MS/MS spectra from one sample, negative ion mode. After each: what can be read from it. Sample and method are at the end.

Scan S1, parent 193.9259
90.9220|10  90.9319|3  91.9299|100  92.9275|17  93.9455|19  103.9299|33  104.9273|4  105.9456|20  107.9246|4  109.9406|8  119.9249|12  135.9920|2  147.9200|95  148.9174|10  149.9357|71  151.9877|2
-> Likely inorganic or metal-containing ion. Confidence 0.80. Retention 6.4 min. Energy setting: 21.5.

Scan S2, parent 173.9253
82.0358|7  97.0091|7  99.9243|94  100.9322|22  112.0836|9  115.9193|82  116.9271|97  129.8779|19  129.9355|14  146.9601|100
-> Likely inorganic or metal-containing ion. Confidence 0.80. Retention 6.4 min. Energy setting: 21.5.

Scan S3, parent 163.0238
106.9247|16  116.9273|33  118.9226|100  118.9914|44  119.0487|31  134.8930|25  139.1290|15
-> Likely inorganic or metal-containing ion. Confidence 0.80. The spectrum may be mixed. Retention 6.4 min. Energy setting: 21.5.

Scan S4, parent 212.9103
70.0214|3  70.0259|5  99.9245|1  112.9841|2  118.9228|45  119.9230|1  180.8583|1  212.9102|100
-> Likely inorganic or metal-containing ion. Confidence 0.80. Retention 6.4 min. Energy setting: 21.5.

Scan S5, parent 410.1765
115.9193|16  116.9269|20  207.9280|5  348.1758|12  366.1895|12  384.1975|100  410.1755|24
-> Probably not a sample metabolite as such: iron adduct ion, FeC17H37NO4Cl-. Confidence 0.70. Retention 6.4 min. Energy setting: 21.5.

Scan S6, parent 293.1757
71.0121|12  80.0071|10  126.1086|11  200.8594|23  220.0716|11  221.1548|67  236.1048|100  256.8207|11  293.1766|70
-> C17H25O4-; most likely C17H26O4 as [M-H]-. No structure assigned. A better scan would help confirm this. Confidence 0.77. Retention 6.4 min. Energy setting: 21.5.
Peaks: m/z 221.1548 C14H21O2-; m/z 236.1048 C13H16O4-•; m/z 293.1766 C17H25O4- precursor

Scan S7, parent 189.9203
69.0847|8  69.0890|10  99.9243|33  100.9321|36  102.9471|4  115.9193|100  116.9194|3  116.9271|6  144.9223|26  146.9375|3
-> Likely inorganic or metal-containing ion. Confidence 0.80. Retention 6.4 min. Energy setting: 21.5.

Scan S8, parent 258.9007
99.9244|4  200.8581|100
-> Likely inorganic or metal-containing ion. A better scan would help confirm this. Confidence 0.78. Retention 6.4 min. Energy setting: 21.5.

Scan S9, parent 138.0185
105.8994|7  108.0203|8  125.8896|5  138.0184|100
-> Likely inorganic or metal-containing ion. A better scan would help confirm this. Confidence 0.78. Retention 6.4 min. Energy setting: 21.5.

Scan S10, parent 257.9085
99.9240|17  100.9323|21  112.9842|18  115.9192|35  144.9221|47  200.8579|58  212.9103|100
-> Likely inorganic or metal-containing ion. Confidence 0.80. Retention 6.4 min. Energy setting: 21.5.

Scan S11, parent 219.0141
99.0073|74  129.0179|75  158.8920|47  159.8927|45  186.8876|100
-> Likely inorganic or metal-containing ion. A better scan would help confirm this. Confidence 0.78. Retention 6.4 min. Energy setting: 21.5.

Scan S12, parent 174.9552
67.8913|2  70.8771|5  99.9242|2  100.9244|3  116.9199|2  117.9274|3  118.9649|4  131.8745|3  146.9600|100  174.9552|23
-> Likely inorganic or metal-containing ion. Confidence 0.80. Retention 6.4 min. Energy setting: 21.5.

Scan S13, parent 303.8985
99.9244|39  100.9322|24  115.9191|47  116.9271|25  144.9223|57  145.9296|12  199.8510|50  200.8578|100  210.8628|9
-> Likely inorganic or metal-containing ion. Confidence 0.80. Retention 6.4 min. Energy setting: 21.5.

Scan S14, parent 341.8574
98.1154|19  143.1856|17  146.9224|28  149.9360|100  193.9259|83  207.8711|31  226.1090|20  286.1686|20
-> Likely inorganic or metal-containing ion. Confidence 0.80. Retention 6.4 min. Energy setting: 21.5.

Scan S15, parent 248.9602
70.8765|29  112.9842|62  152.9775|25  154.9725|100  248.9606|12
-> Likely inorganic or metal-containing ion. Confidence 0.80. Retention 6.4 min. Energy setting: 21.5.

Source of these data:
Sample origin: Solanum lycopersicum
Acquired on: Thermo Q Exactive Plus Orbitrap
Preparation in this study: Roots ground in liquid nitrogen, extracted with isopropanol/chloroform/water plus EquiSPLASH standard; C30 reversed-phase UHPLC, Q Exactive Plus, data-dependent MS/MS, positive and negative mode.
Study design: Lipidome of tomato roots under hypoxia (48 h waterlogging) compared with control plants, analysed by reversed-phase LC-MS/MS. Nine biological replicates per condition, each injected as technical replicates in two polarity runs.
Sample metadata: treatment: hypoxia (48 h waterlogging); extract: isopropanol/chloroform/methanol lipid extraction; method: C30 reversed phase, negative mode; material: roots; strain: Moneymaker
Title: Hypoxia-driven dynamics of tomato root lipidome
